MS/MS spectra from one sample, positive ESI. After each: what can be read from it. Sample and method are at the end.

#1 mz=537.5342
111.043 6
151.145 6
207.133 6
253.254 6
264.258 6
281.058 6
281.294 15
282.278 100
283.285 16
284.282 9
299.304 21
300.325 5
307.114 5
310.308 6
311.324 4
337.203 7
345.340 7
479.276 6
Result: Peaks explained: 299.304 C18H39N2O+, 282.278 C18H36NO+. [M+H]+ of C34H68N2O2; a weak lead is N-[2-(hexadecanoylamino)ethyl]hexadecanamide, CCCCCCCCCCCCCCCC(=O)NCCNC(=O)CCCCCCCCCCCCCCC or something close to it. (p = 0.68). Retention 598 s.
Ranked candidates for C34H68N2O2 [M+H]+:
N-[2-(hexadecanoylamino)ethyl]hexadecanamide, CCCCCCCCCCCCCCCC(=O)NCCNC(=O)CCCCCCCCCCCCCCC: 0.68
other: 0.32

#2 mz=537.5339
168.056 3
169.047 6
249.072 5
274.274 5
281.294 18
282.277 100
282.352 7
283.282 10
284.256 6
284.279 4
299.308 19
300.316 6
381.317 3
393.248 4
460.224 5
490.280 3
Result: [M+H]+ of C34H68N2O2; a weak lead is N-[2-(hexadecanoylamino)ethyl]hexadecanamide, CCCCCCCCCCCCCCCC(=O)NCCNC(=O)CCCCCCCCCCCCCCC or something close to it. A better scan would help confirm this. (p = 0.59). Retention 600 s.
Ranked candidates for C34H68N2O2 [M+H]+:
N-[2-(hexadecanoylamino)ethyl]hexadecanamide, CCCCCCCCCCCCCCCC(=O)NCCNC(=O)CCCCCCCCCCCCCCC: 0.59
other: 0.41

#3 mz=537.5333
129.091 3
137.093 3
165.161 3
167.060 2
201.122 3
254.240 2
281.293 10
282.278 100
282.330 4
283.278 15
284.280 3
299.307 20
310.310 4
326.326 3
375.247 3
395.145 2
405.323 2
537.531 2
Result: Main product ions: 299.307 C18H39N2O+, 282.278 C18H36NO+, 281.293 C18H37N2+. [M+H]+ of C34H68N2O2; a weak lead is N-[2-(hexadecanoylamino)ethyl]hexadecanamide, CCCCCCCCCCCCCCCC(=O)NCCNC(=O)CCCCCCCCCCCCCCC or something close to it. Likely class: Fatty Acyls. (p = 0.66). Retention 601 s.
Ranked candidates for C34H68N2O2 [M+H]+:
N-[2-(hexadecanoylamino)ethyl]hexadecanamide, CCCCCCCCCCCCCCCC(=O)NCCNC(=O)CCCCCCCCCCCCCCC: 0.66
other: 0.34

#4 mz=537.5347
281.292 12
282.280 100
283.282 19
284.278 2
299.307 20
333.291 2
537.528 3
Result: [M+H]+ of C34H68N2O2; a weak lead is N-[2-(hexadecanoylamino)ethyl]hexadecanamide, CCCCCCCCCCCCCCCC(=O)NCCNC(=O)CCCCCCCCCCCCCCC or something close to it. A better scan would help confirm this. (p = 0.70). Retention 602 s.
Ranked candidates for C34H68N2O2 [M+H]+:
N-[2-(hexadecanoylamino)ethyl]hexadecanamide, CCCCCCCCCCCCCCCC(=O)NCCNC(=O)CCCCCCCCCCCCCCC: 0.70
other: 0.30

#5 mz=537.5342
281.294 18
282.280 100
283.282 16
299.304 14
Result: Assigned ions: 299.304 C18H39N2O+, 282.280 C18H36NO+, 281.294 C18H37N2+. [M+H]+ of C34H68N2O2; a weak lead is N-[2-(hexadecanoylamino)ethyl]hexadecanamide, CCCCCCCCCCCCCCCC(=O)NCCNC(=O)CCCCCCCCCCCCCCC or something close to it. Likely class: Fatty Acyls. (p = 0.68). Retention 605 s.
Ranked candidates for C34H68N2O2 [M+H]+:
N-[2-(hexadecanoylamino)ethyl]hexadecanamide, CCCCCCCCCCCCCCCC(=O)NCCNC(=O)CCCCCCCCCCCCCCC: 0.68
other: 0.32

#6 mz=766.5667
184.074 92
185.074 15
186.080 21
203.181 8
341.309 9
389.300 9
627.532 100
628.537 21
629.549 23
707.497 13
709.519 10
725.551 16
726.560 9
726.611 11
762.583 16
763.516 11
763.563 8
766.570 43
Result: Neutral losses: C3H9N to 707.497. Ion formula probably C44H81NO7P+. A better scan would help confirm this. (p = 0.59). Retention 607 s.

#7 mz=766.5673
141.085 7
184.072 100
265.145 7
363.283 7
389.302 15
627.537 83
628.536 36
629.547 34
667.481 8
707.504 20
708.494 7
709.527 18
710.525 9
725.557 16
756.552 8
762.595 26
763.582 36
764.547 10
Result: Ion formula probably C44H81NO7P+. A better scan would help confirm this. (p = 0.81). Retention 609 s.

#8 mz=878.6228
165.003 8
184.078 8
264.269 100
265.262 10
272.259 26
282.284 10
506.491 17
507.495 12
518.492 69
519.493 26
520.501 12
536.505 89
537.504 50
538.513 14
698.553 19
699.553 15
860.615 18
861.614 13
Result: Neutral losses: H2O to 860.615. A weak lead: Hex2Cer 34:1;O3, C46H87NO14, [M+H]+. (p = 0.84). Retention 610 s.

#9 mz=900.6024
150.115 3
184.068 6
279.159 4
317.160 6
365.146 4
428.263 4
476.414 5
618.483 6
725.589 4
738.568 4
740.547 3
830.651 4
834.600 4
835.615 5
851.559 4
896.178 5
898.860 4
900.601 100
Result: Ion formula C46H87NNaO14+; adduct and structure open. Likely class: Sphingolipids. Another ion of the same compound would help confirm this. (p = 0.92). Retention 611 s.

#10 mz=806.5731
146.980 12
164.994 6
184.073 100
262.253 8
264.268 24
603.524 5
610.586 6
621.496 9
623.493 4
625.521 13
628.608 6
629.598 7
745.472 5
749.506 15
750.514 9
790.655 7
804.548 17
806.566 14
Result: Probably PC 38:6, C46H80NO8P, as [M+H]+. (p = 0.75). Retention 614 s.

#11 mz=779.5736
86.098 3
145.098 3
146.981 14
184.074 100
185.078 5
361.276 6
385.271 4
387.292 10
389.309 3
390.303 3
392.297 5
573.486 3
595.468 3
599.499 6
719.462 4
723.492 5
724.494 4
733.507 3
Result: Ion formula probably C45H81NO7P+. Retention 615 s.

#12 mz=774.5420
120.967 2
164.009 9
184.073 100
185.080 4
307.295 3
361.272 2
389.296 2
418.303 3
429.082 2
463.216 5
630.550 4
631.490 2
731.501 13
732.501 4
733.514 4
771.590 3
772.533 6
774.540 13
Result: Ion formula probably C45H77NO7P+. A better scan would help confirm this. (p = 0.72). Retention 621 s.

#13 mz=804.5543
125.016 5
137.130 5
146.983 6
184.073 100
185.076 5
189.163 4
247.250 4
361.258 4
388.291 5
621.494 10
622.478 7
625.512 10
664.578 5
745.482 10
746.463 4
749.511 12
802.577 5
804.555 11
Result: Ion C46H79NO8P+, likely [M+H-H2O]+ of C46H80NO9P; structure open. Likely class: Glycerophospholipids. (p = 0.75). Retention 623 s.

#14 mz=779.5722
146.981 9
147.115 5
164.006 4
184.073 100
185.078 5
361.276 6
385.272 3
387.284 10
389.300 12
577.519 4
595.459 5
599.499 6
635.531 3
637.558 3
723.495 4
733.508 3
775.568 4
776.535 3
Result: Ion formula probably C45H81NO7P+. The selected precursor is its M+1 isotope peak. (p = 0.52). Retention 623 s.

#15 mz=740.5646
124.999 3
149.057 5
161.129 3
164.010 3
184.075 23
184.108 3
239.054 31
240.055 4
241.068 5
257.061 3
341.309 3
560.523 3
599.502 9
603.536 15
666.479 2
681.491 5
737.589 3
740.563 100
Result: Neutral losses: C3H9N to 681.491. Ion formula probably C42H79NO7P+. A better scan would help confirm this. (p = 0.67). Retention 624 s.

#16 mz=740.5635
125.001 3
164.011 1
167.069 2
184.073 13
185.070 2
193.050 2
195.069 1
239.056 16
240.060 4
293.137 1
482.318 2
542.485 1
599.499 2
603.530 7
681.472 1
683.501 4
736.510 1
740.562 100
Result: Ion formula probably C42H79NO7P+. A better scan would help confirm this. (p = 0.58). Retention 625 s.

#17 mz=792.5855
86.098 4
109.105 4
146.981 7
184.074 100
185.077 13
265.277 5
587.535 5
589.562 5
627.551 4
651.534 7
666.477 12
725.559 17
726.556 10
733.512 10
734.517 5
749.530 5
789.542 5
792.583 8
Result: Neutral losses: C3H9N to 733.512. A weak lead: PC O-38:6, C46H82NO7P, [M+H]+. (p = 0.58). Retention 627 s.

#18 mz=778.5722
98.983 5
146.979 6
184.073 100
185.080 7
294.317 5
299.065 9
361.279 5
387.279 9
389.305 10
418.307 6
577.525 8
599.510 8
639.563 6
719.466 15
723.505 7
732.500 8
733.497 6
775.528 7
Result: Ion formula probably C45H81NO7P+. Likely class: Glycerophospholipids. (p = 0.75). Retention 629 s.

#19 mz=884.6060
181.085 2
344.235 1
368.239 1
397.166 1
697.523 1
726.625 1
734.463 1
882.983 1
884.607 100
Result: A weak lead: Hex2Cer 34:1;O2, C46H87NO13, [M+Na]+. Another ion of the same compound would help confirm this. (p = 0.57). Retention 630 s.

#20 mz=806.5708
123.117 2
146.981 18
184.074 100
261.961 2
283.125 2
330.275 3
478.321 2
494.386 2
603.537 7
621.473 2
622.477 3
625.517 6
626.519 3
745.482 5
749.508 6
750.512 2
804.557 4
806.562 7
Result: Ion C46H81NO8P+, likely [M+H]+ of C46H80NO8P; structure open. Likely class: Glycerophospholipids. (p = 0.90). Retention 631 s.

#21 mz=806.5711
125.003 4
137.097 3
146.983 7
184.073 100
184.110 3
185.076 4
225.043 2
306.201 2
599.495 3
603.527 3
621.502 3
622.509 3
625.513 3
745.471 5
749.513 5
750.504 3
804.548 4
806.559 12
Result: Fragment formulas: 749.513 C43H74O8P+, 146.983 C4H4O4P+. Probably PC 38:6, C46H80NO8P, as [M+H]+. (p = 0.77). Retention 633 s.

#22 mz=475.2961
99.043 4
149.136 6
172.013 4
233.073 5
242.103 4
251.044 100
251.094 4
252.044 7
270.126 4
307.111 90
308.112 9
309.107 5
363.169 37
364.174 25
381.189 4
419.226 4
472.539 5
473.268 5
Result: Ion C28H44O4P+, likely [M+H]+ of C28H43O4P; structure open. Likely class: Organic phosphoric acids and derivatives. (p = 0.87). Retention 637 s.
Ranked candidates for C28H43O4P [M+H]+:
bis(2,4-ditert-butylphenyl) hydrogen phosphate, CC(C)(C)c1ccc(OP(=O)(O)Oc2ccc(C(C)(C)C)cc2C(C)(C)C)c(C(C)(C)C)c1: 0.30
bis(2,6-ditert-butylphenyl) hydrogen phosphate, CC(C)(C)c1cccc(C(C)(C)C)c1OP(=O)(O)Oc1c(C(C)(C)C)cccc1C(C)(C)C: 0.07
CC(C)(C)CC(C)(C)c1ccc(OP(=O)(O)Oc2ccc(C(C)(C)CC(C)(C)C)cc2)cc1: 0.04
bis(3,5-ditert-butylphenyl) hydrogen phosphate, CC(C)(C)c1cc(OP(=O)(O)Oc2cc(C(C)(C)C)cc(C(C)(C)C)c2)cc(C(C)(C)C)c1: 0.03
other: 0.56

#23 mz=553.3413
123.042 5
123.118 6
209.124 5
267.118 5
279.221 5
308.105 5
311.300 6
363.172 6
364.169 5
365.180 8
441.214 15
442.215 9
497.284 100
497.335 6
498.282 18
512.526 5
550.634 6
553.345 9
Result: Ion formula probably C32H51NaO4P+. Another ion of the same compound would help confirm this. Some main peaks are unassigned, so the spectrum may be mixed. Retention 639 s.

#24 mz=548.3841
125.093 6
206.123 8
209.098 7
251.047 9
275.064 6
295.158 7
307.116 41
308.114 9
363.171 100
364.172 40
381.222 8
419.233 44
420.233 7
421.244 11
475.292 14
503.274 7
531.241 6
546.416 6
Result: Ion C32H55NO4P+, likely [M+NH4]+ of C32H51O4P; structure open. A better scan would help confirm this. (p = 0.79). Retention 639 s.

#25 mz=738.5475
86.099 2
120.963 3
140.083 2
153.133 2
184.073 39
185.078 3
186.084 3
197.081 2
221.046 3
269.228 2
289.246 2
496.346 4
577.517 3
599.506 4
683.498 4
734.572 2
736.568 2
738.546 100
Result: Ion C42H77NO7P+, likely [M+H]+ of C42H76NO7P; structure open. A better scan would help confirm this. (p = 0.71). Retention 642 s.

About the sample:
Organism or sample type: Homo sapiens
Acquired on: maXis
Extract: ethyl acetate and methanol
Material: sputum
Clinical group: cystic fibrosis
Method: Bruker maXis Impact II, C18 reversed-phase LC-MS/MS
Title: Longitudinal CF Sputum Samples
Keywords: Cystic Fibrosis
Accession: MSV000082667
